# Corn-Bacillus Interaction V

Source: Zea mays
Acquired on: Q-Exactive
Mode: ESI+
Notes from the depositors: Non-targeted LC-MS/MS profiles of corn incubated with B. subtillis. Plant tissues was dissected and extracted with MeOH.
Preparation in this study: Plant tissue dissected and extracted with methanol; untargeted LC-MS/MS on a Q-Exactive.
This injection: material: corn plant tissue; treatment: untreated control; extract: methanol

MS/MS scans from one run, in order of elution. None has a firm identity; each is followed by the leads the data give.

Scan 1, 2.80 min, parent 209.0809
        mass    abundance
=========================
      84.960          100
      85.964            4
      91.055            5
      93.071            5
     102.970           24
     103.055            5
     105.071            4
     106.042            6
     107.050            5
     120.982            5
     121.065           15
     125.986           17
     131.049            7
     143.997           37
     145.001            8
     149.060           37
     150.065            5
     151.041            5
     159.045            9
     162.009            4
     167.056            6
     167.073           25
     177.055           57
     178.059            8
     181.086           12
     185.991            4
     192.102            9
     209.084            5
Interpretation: Composition C11H13O4+; not identified further. Much of the strong signal is not assigned to this ion.

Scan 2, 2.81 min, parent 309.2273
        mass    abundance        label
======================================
      95.087            2
      99.081            4    C6H11O+
     101.097            2
     107.050            2
     109.102            2
     115.077            3
     117.091          100   C6H13O2+
     118.095            5
     121.102            2
     144.067            2
     147.046            3
     149.026            3
     175.136           15
     193.145            3
     233.178            2
     251.109            3
     305.674            2
Interpretation: Likely formula C15H32O6 ([M+H]+, ion C15H33O6+). A better scan would help confirm this. Estimated probability 0.88.
Candidates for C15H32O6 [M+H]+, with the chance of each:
- PPG (5), CC(O)COC(C)COC(C)COC(C)COC(C)CO 20%
- OCCCOCCCOCCCOCCCOCCCO 7%
- CC(O)COCC(C)OC(C)COCC(C)OC(C)CO 3%
- none of these 70%

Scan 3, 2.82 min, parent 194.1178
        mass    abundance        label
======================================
      79.054            2      C6H7+
      89.060            2
      93.070            3      C7H9+
      95.049            2 C6H7O+ (loss of C5H9NO)
     105.070            3 C8H9+ (loss of C3H7NO2)
     107.049            4 C7H7O+ (loss of C4H9NO)
     107.086            1
     109.959            2
     110.060            4 C6H8NO+ (loss of C5H8O)
     113.964           17
     122.060            2
     125.060            1
     131.974            8
     133.065            2
     135.044           51 C8H7O2+ (loss of C3H9N)
     135.117            3 C10H15+ (loss of CHNO2)
     136.048            5
     137.047            2
     140.071            2
     145.029            1
     149.961            2
     150.055           14 C8H8NO2+ (loss of C3H8)
     161.060            4
     162.063            2
     166.050            7
     177.055            2
     178.050           20
     194.118          100  precursor
Interpretation: Likely formula C11H15NO2 ([M+H]+, ion C11H16NO2+). Estimated probability 0.72.

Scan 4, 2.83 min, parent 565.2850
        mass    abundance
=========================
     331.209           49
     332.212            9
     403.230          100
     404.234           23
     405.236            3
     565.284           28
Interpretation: Precursor loses C6H10O5 to 403.230. Candidate ion formulas, none certain: C31H41N4O4S+ (score 0.11, explains 100%). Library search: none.

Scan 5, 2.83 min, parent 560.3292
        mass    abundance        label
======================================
      85.029            4    C4H5O2+
      87.045            3
      89.060           13    C4H9O2+
     103.076           11   C5H11O2+
     117.092            7
     127.040            3
     131.070          100   C6H11O3+
     132.075            6
     133.086           10   C6H13O3+
     140.070            5
     189.113            6   C9H17O4+
     335.079            4
     381.248            6  C18H37O8+
     447.357            5
Interpretation: Best ion formula, uncertain: C24H50NO13+. Estimated probability 0.68.

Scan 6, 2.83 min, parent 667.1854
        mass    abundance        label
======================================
      80.059            2
      83.011            2
     137.061            2    C8H9O2+
     140.070            3
     165.021            3
     167.034            4    C8H7O4+
     177.055           14   C10H9O3+
     199.039            4   C12H7O3+
     227.057            2
     232.074            2
     246.295            2
     268.166            2
     324.206            2
     331.086            2
     403.101           20
     404.112            3
     421.111           53 C18H22NaO10+
     422.122           11 C20H22O10+•
     562.872            2
     667.184          100  precursor
Interpretation: Tentatively COc1cc(C=CC(=O)OC2C(O)C(CO)OC2(COC(C)=O)OC2OC(COC(C)=O)C(O)C(O)C2OC(C)=O)ccc1O or a related isomer (C28H36O17, [M+Na]+). Likely class: Carboxylic acids and derivatives. Estimated probability 0.51.

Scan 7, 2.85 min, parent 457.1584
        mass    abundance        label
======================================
      80.993            1
      86.097            1    C5H12N+
      87.045            4    C4H7O2+
      89.060            6    C4H9O2+
     130.051            1 C6H7N2Na+•
     133.087            4
     133.102            2
     149.134            1
     161.975            1
     191.146            1
     192.042            1 C11H7NNaO+
     232.053            1
     232.070            5 C11H13NaO4+•
     277.112            1
     295.156            1 C19H21NO2+•
     324.828            1
     339.135            1 C19H19N2O4+
     365.117            1
     383.127            1
     457.158          100  precursor
Interpretation: Likely formula C21H26N2O8 ([M+Na]+, ion C21H26N2NaO8+). Another ion of the same compound would help confirm this. Estimated probability 0.81.

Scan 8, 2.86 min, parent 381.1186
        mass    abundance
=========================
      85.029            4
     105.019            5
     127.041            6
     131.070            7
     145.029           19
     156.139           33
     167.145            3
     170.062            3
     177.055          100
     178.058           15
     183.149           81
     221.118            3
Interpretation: Best ion formula, uncertain: C18H21O9+. Much of the strong signal is not assigned to this ion.

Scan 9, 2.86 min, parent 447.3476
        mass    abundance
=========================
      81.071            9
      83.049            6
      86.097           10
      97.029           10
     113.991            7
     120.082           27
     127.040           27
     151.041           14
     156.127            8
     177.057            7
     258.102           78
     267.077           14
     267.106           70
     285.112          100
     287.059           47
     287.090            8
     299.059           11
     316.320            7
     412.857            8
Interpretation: Small ions: 97.029 C5H5O2+, 83.049 C5H7O+. No formula scored well. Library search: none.

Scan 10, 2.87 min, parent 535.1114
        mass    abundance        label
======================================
      81.034            4     C5H5O+
      85.029            7    C4H5O2+
     109.030            5
     127.039           10    C6H7O3+
     159.030            3
     287.025            5  C7H11O12+
     287.055          100  C15H11O6+
     288.058           20
Interpretation: [M+H]+ of C24H22O14; probably UNII-Y21Y84KXUM, O=C(O)CC(=O)OCC1OC(Oc2c(-c3ccc(O)cc3)oc3cc(O)cc(O)c3c2=O)C(O)C(O)C1O or a near isomer. Estimated probability 0.74.
Candidates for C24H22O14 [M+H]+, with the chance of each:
- UNII-Y21Y84KXUM, O=C(O)CC(=O)OCC1OC(Oc2c(-c3ccc(O)cc3)oc3cc(O)cc(O)c3c2=O)C(O)C(O)C1O 74%
- none of these 26%

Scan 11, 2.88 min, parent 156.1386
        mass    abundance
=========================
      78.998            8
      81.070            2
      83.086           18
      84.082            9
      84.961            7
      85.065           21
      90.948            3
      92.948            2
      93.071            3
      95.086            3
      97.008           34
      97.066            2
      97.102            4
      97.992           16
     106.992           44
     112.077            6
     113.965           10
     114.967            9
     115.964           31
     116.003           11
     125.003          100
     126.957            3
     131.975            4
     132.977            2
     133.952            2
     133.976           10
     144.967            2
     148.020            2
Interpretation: Composition C9H18NO+; not identified further. Possibly formed in the source. Much of the strong signal is not assigned to this ion.

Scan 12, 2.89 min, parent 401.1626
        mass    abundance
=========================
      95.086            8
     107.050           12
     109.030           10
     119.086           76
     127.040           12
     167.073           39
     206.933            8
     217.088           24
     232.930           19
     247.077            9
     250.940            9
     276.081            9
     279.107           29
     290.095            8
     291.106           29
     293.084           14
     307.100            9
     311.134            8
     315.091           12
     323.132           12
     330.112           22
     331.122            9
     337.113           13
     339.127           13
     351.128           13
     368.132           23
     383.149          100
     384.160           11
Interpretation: Small ions: 119.086 C9H11+, 95.086 C7H11+. No formula scored well. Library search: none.

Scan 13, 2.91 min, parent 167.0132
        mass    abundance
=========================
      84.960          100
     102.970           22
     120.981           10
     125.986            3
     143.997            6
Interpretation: Reads as inorganic or metal-containing ion. Estimated probability 0.80.

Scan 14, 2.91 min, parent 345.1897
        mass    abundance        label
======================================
      77.964            1
      80.949            2
      81.071            1
      90.978            1
      95.086            1
      98.977            1
     173.014            2
     191.025            2
     199.913            1
     273.140            2
     273.167           39 C12H26NaO5+ (loss of C3H4O2)
     274.176            6
     345.189          100  precursor
Interpretation: Likely formula C15H30O7 ([M+Na]+, ion C15H30NaO7+). Estimated probability 0.88.
Candidates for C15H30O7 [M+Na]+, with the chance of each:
- CCCCOCCOCCOCCOCCOCCC(=O)O 48%
- CC(O)COC(C)COC(C)COC(C)COCCC(=O)O 8%
- none of these 44%

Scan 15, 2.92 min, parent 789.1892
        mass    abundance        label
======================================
      97.029           17    C5H5O2+
     151.039           15    C8H7O3+
     331.044            5  C16H11O8+
     331.081          100  C17H15O7+
     332.085           23
     507.113            8 C23H23O13+
Interpretation: Likely formula C36H36O20 ([M+H]+, ion C36H37O20+). Estimated probability 0.76.

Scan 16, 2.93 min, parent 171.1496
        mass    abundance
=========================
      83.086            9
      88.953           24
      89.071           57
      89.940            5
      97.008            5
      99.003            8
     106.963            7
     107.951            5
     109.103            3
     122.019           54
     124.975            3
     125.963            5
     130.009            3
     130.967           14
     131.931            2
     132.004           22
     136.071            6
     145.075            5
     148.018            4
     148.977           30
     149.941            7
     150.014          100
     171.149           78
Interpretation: Best ion formula, uncertain: C9H19N2O+. The call may need more than this one scan. Much of the strong signal is not assigned to this ion.

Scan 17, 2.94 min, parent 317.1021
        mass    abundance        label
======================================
     137.061            2
     145.030            7
     167.034          100    C8H7O4+
     168.037           11
     177.055           23   C10H9O3+
     178.060            2
     317.102           45  precursor
Interpretation: Likely formula C17H16O6 ([M+H]+, ion C17H17O6+). A better scan would help confirm this. Estimated probability 0.92.

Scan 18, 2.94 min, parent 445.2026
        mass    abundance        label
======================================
      83.967            2
      85.029            5    C4H5O2+
      85.066            3
      86.097            4
      87.045            3    C4H7O2+
     103.040            3    C4H7O3+
     109.029            4    C6H5O2+
     109.976            3
     127.040           11
     135.117            3    C10H15+
     140.070            3
     203.229            3
     232.146            3
     232.930            4
     249.153            4
     359.209           11
     401.216           38 C18H34NaO8+ (loss of CO2)
     402.223            6
     427.198            4
     445.205          100  precursor
Interpretation: Best ion formula, uncertain: C19H34NaO10+. Another ion of the same compound would help confirm this. Estimated probability 0.61.

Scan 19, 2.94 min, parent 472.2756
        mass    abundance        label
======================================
      81.071            4
      84.081            4
      85.029          100    C4H5O2+
      86.097            7
      87.045            5    C4H7O2+
      89.061           13    C4H9O2+
      91.040            6    C3H7O3+
      97.029           26    C5H5O2+
      99.045            6    C5H7O2+
     102.091           46
     107.086            4     C8H11+
     109.029            5    C6H5O2+
     119.087            5
     123.118            4
     124.903            3
     127.039           36    C6H7O3+
     133.087           12
     133.102            7    C10H13+
     135.082            4
     145.050           72    C6H9O4+
     163.062           11
     184.172            3
     191.145            4
     237.033            4
     309.171            4
     402.000            3
     472.270            4  precursor
Interpretation: Best ion formula, uncertain: C20H42NO11+. Estimated probability 0.73.
